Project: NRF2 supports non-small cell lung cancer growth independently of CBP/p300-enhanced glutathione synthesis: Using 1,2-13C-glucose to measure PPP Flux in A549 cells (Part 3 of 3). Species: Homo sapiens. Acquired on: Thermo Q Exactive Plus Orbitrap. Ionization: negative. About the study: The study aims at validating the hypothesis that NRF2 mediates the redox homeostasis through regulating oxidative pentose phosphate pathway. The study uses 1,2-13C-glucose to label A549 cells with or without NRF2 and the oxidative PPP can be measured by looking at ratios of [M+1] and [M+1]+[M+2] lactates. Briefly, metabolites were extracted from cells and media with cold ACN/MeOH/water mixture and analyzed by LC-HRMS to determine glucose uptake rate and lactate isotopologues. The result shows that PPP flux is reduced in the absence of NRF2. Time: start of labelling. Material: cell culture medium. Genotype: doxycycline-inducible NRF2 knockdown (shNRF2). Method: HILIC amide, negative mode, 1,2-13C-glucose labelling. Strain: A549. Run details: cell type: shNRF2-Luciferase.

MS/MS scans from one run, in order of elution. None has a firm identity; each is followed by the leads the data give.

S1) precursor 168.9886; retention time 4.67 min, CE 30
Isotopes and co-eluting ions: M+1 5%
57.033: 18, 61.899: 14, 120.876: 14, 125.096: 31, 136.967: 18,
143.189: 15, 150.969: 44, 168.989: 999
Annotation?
Reads as inorganic or metal-containing ion. A better scan would help confirm this.

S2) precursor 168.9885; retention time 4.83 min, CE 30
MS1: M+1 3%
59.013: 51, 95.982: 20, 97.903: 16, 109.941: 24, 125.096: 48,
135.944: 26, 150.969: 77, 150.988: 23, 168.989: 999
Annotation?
Reads as inorganic or metal-containing ion. A better scan would help confirm this.

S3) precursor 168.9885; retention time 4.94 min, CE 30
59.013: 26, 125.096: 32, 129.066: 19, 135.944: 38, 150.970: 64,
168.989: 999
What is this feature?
Reads as inorganic or metal-containing ion. A better scan would help confirm this.
